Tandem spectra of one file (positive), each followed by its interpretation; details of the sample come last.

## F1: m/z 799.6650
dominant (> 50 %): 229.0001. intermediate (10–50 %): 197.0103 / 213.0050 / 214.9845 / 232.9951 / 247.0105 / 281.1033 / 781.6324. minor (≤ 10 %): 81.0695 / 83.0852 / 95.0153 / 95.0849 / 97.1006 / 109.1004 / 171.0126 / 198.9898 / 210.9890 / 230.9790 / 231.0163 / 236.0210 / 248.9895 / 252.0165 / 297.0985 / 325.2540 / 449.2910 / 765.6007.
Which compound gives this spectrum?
Ion formula probably C46H92N2O6P+. Elutes at 6.2 min.

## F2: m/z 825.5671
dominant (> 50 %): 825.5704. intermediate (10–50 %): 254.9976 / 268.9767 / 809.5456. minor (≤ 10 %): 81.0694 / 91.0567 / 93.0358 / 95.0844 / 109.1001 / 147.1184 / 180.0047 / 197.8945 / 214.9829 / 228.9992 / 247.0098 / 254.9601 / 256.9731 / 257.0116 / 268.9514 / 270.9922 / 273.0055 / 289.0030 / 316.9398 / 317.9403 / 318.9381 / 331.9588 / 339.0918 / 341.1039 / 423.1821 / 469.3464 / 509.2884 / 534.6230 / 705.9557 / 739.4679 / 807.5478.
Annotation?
Low-mass fragments fit 109.1001 C8H13+, 95.0844 C7H11+, 81.0694 C6H9+. Elutes at 6.2 min.

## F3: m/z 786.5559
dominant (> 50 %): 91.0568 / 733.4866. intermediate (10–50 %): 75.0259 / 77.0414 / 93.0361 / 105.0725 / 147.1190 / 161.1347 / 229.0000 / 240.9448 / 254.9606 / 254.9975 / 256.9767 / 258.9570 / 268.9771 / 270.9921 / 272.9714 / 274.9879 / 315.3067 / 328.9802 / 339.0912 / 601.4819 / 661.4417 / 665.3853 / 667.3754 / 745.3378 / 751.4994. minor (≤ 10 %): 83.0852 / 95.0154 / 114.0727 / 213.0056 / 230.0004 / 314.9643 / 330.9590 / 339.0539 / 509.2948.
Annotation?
Low-mass fragments fit 83.0852 C6H11+. Elutes at 6.3 min.

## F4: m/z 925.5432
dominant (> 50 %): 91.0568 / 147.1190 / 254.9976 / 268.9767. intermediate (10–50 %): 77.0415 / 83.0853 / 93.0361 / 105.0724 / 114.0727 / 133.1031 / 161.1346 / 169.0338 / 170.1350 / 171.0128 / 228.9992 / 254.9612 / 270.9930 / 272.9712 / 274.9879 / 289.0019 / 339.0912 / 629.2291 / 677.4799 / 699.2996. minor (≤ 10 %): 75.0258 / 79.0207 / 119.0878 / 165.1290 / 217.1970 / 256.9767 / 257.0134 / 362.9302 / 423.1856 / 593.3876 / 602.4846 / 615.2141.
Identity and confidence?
Low-mass fragments fit 83.0853 C6H11+. Elutes at 6.3 min.

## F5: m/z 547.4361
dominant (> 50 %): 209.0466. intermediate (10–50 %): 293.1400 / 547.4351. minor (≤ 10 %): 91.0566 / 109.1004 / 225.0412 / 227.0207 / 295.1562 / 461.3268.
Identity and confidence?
Ranked ion formulas (unconfirmed): C31H63O5S+ (88% of fragment height). Elutes at 6.3 min.

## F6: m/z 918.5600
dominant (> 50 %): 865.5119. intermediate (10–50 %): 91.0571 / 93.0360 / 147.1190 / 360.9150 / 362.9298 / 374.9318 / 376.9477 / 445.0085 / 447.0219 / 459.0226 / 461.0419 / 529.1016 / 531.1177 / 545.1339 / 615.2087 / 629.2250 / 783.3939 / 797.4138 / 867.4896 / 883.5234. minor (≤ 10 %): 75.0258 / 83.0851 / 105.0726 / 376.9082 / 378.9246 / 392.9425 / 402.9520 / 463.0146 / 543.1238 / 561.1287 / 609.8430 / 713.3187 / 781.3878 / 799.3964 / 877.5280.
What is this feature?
Losses from the precursor: H2O + NH3 to 883.5234. Low-mass fragments fit 83.0851 C6H11+. Elutes at 6.3 min.

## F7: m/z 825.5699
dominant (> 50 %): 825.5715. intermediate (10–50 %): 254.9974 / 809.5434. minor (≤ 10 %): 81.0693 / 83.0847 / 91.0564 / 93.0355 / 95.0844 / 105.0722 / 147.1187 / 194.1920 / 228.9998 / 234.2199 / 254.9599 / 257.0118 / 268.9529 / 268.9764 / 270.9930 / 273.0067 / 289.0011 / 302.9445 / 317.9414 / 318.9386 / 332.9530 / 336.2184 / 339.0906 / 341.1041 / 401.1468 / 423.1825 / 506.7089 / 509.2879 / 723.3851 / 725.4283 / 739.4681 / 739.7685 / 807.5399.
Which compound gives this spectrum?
Low-mass fragments fit 83.0847 C6H11+, 81.0693 C6H9+. Elutes at 6.3 min.

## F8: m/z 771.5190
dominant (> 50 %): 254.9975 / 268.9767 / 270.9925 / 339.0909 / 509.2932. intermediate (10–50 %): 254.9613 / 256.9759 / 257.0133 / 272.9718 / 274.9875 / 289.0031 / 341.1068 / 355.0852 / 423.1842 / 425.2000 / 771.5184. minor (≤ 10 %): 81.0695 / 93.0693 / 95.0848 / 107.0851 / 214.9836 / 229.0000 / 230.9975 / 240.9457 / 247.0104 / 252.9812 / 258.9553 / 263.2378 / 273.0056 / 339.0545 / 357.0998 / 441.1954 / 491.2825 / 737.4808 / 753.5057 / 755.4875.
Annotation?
Low-mass fragments fit 95.0848 C7H11+, 81.0695 C6H9+. Elutes at 6.3 min.

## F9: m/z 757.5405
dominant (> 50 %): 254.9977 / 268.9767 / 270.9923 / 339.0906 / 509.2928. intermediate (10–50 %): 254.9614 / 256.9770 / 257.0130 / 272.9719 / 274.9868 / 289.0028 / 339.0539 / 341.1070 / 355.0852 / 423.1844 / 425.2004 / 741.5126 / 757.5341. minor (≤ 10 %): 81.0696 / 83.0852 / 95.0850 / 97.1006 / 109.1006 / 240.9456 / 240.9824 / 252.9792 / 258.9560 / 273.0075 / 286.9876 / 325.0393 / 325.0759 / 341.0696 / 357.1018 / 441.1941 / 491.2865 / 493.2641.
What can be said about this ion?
Low-mass fragments fit 95.0850 C7H11+, 81.0696 C6H9+. Elutes at 6.3 min.

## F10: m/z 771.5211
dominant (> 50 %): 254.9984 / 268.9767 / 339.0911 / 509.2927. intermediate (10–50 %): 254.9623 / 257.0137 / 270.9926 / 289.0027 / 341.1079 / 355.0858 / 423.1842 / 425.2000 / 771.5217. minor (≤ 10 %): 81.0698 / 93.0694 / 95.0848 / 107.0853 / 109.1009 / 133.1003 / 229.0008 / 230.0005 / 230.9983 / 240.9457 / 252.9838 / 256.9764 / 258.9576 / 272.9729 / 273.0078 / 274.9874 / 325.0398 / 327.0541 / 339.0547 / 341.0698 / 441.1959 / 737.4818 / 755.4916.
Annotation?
Low-mass fragments fit 95.0848 C7H11+, 93.0694 C7H9+, 81.0698 C6H9+. Elutes at 6.3 min.

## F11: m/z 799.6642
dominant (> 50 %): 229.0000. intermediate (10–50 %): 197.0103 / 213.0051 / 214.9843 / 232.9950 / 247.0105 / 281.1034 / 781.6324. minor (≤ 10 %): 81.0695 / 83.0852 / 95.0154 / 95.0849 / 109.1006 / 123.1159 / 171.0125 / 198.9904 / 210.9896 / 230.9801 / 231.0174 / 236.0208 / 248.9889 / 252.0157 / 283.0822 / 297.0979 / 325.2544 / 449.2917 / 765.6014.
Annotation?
Ion formula probably C46H92N2O6P+. Elutes at 6.3 min.

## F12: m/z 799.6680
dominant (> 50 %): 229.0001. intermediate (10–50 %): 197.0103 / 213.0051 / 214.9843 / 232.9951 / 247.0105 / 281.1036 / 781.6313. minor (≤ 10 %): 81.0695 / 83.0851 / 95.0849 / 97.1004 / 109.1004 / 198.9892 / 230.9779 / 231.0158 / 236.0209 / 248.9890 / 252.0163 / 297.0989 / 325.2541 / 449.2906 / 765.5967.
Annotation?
Low-mass fragments fit 95.0849 C7H11+, 81.0695 C6H9+. Elutes at 6.4 min.

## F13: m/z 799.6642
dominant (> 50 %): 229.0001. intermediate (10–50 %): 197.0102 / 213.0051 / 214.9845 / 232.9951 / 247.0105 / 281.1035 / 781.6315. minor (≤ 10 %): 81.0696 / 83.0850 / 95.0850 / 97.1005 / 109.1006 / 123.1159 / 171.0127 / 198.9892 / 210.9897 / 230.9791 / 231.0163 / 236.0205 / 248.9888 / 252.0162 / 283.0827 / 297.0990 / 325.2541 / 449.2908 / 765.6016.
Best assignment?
Ion formula probably C46H92N2O6P+. Elutes at 6.4 min.

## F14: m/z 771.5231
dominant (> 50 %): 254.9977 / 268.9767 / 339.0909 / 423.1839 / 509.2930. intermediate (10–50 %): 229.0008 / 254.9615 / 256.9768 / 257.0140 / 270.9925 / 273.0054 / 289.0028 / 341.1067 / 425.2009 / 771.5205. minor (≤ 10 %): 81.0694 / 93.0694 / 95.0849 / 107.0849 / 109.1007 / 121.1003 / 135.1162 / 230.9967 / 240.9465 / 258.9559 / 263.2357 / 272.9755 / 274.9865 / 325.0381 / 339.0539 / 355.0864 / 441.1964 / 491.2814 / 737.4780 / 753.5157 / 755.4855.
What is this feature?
Low-mass fragments fit 95.0849 C7H11+, 81.0694 C6H9+. Elutes at 6.4 min.

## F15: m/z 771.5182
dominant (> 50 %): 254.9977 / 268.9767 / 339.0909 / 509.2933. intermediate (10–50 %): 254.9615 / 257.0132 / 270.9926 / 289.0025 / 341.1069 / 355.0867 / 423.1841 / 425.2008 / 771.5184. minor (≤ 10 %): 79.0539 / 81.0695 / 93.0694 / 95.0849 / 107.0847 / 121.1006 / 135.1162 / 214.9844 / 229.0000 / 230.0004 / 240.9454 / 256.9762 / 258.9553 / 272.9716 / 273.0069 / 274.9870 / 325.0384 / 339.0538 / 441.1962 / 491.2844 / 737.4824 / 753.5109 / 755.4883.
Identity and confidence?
Low-mass fragments fit 95.0849 C7H11+, 81.0695 C6H9+. Elutes at 6.4 min.

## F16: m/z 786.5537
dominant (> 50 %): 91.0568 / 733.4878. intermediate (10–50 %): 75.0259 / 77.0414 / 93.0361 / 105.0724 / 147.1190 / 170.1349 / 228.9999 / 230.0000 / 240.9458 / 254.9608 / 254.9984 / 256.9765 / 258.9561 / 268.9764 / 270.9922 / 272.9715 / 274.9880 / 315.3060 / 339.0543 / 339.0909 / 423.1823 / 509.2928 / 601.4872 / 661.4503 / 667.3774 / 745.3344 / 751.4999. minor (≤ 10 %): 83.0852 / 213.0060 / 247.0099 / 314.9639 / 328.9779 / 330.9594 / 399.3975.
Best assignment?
Low-mass fragments fit 83.0852 C6H11+. Elutes at 6.4 min.

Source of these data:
Instrument: Q Exactive
Run details: run type: pooled QC
Project: Bacterized roots 3 (missing samples)
